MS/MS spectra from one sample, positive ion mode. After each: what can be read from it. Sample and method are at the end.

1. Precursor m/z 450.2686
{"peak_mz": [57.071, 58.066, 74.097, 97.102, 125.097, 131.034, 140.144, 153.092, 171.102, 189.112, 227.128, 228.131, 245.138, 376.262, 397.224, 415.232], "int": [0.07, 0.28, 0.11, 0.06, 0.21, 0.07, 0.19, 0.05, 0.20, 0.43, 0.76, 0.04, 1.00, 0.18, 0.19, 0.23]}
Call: The ion is C21H40NO9+. Likely class: Glycerolipids. Confidence 1.00. It comes off at 786 s. CE 30.
Fragment ions: 57.071 C4H9+; 97.102 C7H13+; 125.097 C8H13O+; 131.034 C5H7O4+; 153.092 C9H13O2+; 171.102 C9H15O3+; 227.128 C12H19O4+; 397.224 C21H33O7+ (2 H2O + NH3 lost)

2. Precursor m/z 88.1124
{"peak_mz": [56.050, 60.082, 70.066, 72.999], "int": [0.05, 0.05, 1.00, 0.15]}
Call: No formula scored well. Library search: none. It comes off at 786 s. CE 30.

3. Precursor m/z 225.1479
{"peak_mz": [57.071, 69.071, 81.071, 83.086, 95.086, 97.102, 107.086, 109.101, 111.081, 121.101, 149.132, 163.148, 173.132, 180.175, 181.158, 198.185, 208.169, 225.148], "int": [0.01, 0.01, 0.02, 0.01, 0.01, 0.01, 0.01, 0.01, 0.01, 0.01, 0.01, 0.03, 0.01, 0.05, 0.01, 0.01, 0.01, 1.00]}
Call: Losses from the precursor: CO2 to 181.158. Low-mass fragments fit 163.148 C12H19+, 121.101 C9H13+, 111.081 C7H11O+, 109.101 C8H13+, 107.086 C8H11+, 97.102 C7H13+, 95.086 C7H11+, 83.086 C6H11+, 81.071 C6H9+, 69.071 C5H9+. No formula scored well. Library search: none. It comes off at 786 s. CE 30.

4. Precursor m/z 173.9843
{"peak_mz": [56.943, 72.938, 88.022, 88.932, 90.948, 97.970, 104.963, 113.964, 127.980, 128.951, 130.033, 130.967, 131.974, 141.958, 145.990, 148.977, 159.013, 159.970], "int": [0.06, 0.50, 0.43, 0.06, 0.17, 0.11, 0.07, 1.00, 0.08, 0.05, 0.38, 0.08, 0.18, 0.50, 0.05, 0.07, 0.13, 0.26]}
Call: Likely inorganic or metal-containing ion. Confidence 0.80. It comes off at 786 s. CE 30.

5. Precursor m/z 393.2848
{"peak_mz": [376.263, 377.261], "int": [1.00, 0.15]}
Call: Tentative composition C21H37N4O3+. It comes off at 787 s. CE 30.

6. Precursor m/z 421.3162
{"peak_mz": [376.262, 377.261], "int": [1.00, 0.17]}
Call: Tentative composition C23H41N4O3+. It comes off at 787 s. CE 30.

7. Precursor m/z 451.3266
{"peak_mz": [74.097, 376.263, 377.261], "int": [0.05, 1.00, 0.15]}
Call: Low-mass fragments fit 74.097 C4H12N+. Formula candidates: C24H43N4O4+ (score 0.62, explains 76%). The first would be C24H42N4O4 as [M+H]+. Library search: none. It comes off at 787 s. CE 30.

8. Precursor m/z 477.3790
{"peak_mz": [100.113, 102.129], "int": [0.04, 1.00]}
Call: Formula candidates: C27H49N4O3+ (score 0.80, explains 71%). The first would be C27H48N4O3 as [M+H]+. Assuming C27H49N4O3+: fragment formulas: 102.129 C6H16N+, 100.113 C6H14N+. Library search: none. It comes off at 789 s. CE 30.

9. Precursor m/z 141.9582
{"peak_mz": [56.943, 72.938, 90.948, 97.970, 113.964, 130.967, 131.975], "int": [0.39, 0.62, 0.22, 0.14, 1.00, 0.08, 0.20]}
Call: Likely inorganic or metal-containing ion. Confidence 0.80. It comes off at 789 s. CE 30.

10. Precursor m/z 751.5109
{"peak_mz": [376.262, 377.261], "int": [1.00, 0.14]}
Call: Likely CC(C)(C)C(=O)Nc1cc(NC(=O)C(C)(C)C)cc(NC(=O)C(C)(C)C)c1 (C21H33N3O3, [2M+H]+). Another ion of the same compound would help confirm this. Confidence 0.72. It comes off at 789 s. CE 30.
Fragment ions: 377.261 C25H33N2O+

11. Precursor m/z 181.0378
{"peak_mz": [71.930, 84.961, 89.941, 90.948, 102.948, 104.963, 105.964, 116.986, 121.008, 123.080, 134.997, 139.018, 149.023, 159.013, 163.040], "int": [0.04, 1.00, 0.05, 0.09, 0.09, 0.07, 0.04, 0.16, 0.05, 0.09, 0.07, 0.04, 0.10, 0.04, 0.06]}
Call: Likely metal adduct ion. Confidence 0.58. It comes off at 790 s. CE 30.

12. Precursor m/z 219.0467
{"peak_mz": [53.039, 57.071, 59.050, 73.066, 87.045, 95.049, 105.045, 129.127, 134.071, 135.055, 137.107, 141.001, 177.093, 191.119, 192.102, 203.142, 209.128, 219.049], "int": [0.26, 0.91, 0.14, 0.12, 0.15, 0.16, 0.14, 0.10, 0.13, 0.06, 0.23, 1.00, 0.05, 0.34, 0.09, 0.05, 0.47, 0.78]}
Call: The ion is C12H11O2S+. This scan alone may not settle the call. It comes off at 790 s. CE 30.

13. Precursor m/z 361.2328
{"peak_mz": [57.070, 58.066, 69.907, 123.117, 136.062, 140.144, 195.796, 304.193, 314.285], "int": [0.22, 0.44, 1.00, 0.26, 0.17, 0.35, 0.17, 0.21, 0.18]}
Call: Low-mass fragments fit 140.144 C9H18N+, 136.062 C5H6N5+, 58.066 C3H8N+, 57.070 C4H9+. Commonly read as 136.062 (protonated adenine), though other structures fit. No formula scored well. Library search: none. It comes off at 791 s. CE 30.

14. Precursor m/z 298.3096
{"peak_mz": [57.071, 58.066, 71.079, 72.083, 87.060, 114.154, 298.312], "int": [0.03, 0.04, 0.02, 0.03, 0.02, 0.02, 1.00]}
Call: C19H40NO+; most likely C19H39NO as [M+H]+. No structure assigned. It comes off at 791 s. CE 30.

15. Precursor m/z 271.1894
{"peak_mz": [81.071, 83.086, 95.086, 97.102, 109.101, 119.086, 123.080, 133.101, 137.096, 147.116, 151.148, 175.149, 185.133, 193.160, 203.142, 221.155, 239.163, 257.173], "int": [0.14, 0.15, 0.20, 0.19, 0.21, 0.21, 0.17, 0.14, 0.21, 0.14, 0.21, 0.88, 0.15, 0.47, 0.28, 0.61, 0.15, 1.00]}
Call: The ion is C15H27O4+. Confidence 1.00. It comes off at 792 s. CE 30.
Fragment ions: 81.071 C6H9+; 83.086 C6H11+; 95.086 C7H11+; 97.102 C7H13+; 109.101 C8H13+; 119.086 C9H11+; 123.080 C8H11O+; 133.101 C10H13+; 137.096 C9H13O+; 175.149 C13H19+ (C2H8O4 lost); 185.133 C14H17+ (CH10O4 lost); 193.160 C13H21O+ (C2H6O3 lost); 221.155 C14H21O2+ (CH6O2 lost)

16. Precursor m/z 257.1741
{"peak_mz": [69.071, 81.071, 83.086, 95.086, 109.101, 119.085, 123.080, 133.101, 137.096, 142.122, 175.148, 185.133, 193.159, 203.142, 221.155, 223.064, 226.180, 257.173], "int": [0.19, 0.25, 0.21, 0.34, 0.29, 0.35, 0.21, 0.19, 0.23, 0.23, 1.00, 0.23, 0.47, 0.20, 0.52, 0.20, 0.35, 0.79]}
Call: Losses from the precursor: 2 H2O to 221.155, CH2O2 + H2O to 193.159. Low-mass fragments fit 137.096 C9H13O+, 109.101 C8H13+, 95.086 C7H11+, 83.086 C6H11+, 81.071 C6H9+, 69.071 C5H9+. No formula scored well. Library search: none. It comes off at 793 s. CE 30.

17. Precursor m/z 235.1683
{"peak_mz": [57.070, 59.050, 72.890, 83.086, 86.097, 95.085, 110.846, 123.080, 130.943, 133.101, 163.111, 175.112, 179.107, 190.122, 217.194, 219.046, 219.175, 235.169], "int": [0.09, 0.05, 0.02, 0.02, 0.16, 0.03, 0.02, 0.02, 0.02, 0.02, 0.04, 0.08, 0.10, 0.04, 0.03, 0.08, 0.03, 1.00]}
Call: Losses from the precursor: C4H8 to 179.107. Low-mass fragments fit 133.101 C10H13+, 95.085 C7H11+, 86.097 C5H12N+, 83.086 C6H11+, 59.050 C3H7O+, 57.070 C4H9+. Commonly read as 86.097 (leucine or isoleucine immonium), though other structures fit. No formula scored well. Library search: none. It comes off at 793 s. CE 30.

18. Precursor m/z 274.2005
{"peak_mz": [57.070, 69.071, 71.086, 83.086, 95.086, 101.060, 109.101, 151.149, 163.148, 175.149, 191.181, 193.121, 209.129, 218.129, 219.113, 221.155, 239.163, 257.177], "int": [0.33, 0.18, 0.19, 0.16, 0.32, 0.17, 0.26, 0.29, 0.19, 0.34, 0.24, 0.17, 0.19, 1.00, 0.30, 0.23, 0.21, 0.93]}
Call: C14H28NO4+; most likely C14H24O4 as [M+NH4]+. No structure assigned. It comes off at 794 s. CE 30.

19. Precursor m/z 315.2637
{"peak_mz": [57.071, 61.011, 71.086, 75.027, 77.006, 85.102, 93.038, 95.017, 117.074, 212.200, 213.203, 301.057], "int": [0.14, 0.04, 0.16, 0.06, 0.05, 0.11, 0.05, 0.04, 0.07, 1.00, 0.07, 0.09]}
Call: The ion is C17H35N2O3+. This scan alone may not settle the call. It comes off at 794 s. CE 30.

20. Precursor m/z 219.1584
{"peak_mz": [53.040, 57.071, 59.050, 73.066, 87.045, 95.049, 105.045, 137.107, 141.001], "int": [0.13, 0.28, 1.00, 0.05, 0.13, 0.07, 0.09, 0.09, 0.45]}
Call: Tentative composition C11H23O4+. Another ion of the same compound would help confirm this. Confidence 0.73. It comes off at 794 s. CE 30.
Fragment ions: 53.040 C4H5+; 57.071 C4H9+; 59.050 C3H7O+; 73.066 C4H9O+; 87.045 C4H7O2+; 95.049 C6H7O+

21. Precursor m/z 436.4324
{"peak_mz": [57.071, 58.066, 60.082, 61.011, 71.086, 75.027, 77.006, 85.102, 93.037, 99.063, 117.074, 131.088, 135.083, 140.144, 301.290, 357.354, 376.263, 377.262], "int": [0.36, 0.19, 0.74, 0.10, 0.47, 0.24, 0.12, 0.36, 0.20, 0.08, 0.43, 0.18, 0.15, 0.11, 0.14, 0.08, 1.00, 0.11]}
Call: Low-mass fragments fit 140.144 C9H18N+, 85.102 C6H13+, 71.086 C5H11+, 58.066 C3H8N+. No formula scored well. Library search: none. It comes off at 794 s. CE 30.

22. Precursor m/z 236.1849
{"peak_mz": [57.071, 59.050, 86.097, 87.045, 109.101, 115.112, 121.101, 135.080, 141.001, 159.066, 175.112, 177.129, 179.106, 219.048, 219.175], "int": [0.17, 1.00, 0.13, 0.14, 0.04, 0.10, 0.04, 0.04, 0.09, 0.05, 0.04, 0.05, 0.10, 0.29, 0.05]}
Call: C11H26NO4+; most likely C11H22O4 as [M+NH4]+. No structure assigned. Confidence 0.74. It comes off at 795 s. CE 30.
Fragment ions: 57.071 C4H9+; 59.050 C3H7O+; 87.045 C4H7O2+; 109.101 C8H13+; 115.112 C7H15O+; 121.101 C9H13+

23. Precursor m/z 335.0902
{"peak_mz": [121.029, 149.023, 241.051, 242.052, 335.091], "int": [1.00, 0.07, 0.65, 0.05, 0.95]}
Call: C20H15O5+; most likely C20H14O5 as [M+H]+. No structure assigned. Confidence 0.84. It comes off at 796 s. CE 30.
Fragment ions: 121.029 C7H5O2+; 149.023 C8H5O3+; 241.051 C14H9O4+ (C6H6O lost); 335.091 precursor
Structure candidates for C20H14O5 [M+H]+, most likely first: O=C(c1ccc(O)cc1)c1ccc(O)c(C(=O)c2ccc(O)cc2)c1, p=0.34; 7-hydroxy-3,3-bis(4-hydroxyphenyl)-2-benzofuran-1-one, O=C1OC(c2ccc(O)cc2)(c2ccc(O)cc2)c2cccc(O)c21, p=0.05; 4-hydroxy-3,3-bis(4-hydroxyphenyl)-2-benzofuran-1-one, O=C1OC(c2ccc(O)cc2)(c2ccc(O)cc2)c2c(O)cccc21, p=0.05; O=C(c1ccc(O)cc1)c1cc(O)cc(C(=O)c2ccc(O)cc2)c1, p=0.04; not listed, p=0.52

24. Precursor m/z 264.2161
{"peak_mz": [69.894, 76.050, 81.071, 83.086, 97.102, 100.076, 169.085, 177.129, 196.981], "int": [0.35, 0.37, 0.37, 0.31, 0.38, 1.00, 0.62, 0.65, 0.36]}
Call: Tentative composition C13H30NO4+. This scan alone may not settle the call. It comes off at 796 s. CE 30.

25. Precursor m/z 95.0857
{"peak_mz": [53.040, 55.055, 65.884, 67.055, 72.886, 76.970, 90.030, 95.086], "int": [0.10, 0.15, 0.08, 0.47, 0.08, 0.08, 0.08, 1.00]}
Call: The ion is C7H11+. This scan alone may not settle the call. Confidence 0.98. It comes off at 796 s. CE 30.
Fragment ions: 55.055 C4H7+ (C3H4 lost); 67.055 C5H7+ (C2H4 lost); 95.086 precursor
Structure candidates for C7H12O [M+H-H2O]+, most likely first: 2E,4Z-Heptadien-1-ol, CCC=CC=CCO, p=0.12; not listed, p=0.88

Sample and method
Organism: Homo sapiens
MS platform: Agilent 6545 QTOF
Run details: strain: MDA-MB-231; material: breast cancer cells; extract: 80% methanol; genotype: KDM2B knockdown (shKDM2B); chromatography: Reversed phase; Agilent InfityLab Poroshell 120 SB-C18 (100 x 2.1mm, 2.7um)
Dataset: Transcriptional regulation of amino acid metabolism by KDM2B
